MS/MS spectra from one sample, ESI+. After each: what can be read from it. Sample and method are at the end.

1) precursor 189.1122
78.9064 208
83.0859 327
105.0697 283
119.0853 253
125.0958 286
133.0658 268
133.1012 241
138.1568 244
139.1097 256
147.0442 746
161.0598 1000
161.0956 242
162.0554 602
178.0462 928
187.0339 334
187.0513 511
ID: The ion is C9H17O4+. A better scan would help confirm this. Elutes at 3.2 min.

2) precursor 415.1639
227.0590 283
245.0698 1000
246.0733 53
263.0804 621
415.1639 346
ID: Not annotated. Elutes at 3.2 min.

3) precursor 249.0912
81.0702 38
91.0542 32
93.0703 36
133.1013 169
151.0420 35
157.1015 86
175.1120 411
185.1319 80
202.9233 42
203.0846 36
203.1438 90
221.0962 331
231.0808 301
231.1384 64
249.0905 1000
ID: The ion is C17H13O2+. Elutes at 3.3 min.

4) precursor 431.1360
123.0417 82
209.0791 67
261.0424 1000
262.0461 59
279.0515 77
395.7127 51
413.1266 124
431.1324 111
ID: Neutral losses: H2O to 413.1266. Formula candidates: C18H24N4NaO5S+ (91% of fragment height). Elutes at 3.2 min.

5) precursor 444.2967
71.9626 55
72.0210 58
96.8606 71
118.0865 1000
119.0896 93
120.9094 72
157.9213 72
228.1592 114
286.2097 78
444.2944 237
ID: Fragments with one fitting formula: 118.0865 C5H12NO2+. Formula candidates: C23H42NO7+ (49% of fragment height). Elutes at 3.3 min.

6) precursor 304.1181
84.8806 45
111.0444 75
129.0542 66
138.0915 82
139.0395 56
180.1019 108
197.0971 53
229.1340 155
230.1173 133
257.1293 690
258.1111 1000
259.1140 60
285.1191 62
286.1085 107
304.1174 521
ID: Neutral losses: H2O to 286.1085, C2H2O3 to 230.1173. Fragments with one fitting formula: 139.0395 C7H7O3+, 138.0915 C8H12NO+, 111.0444 C6H7O2+. Elutes at 3.3 min.

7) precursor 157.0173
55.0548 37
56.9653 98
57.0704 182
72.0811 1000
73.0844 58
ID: Reads as inorganic or metal-containing ion. A better scan would help confirm this. Estimated probability 0.78. Elutes at 3.2 min.

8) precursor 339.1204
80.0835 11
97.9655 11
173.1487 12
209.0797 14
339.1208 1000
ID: Best ion formula, uncertain: C18H20NaO5+. Elutes at 3.2 min.

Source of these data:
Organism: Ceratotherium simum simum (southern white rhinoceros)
Instrument: Q Exactive
Setting: zoo
Health: healthy
Method: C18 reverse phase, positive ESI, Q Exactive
Material: feces
Extract: methanol-water (1:1)
Latitude and longitude as deposited: 32.88 N, 117.23 W
Sex: female
Data set: SD Zoo - Rhino fecal samples 2019
Tags: Rhino, fecal
MassIVE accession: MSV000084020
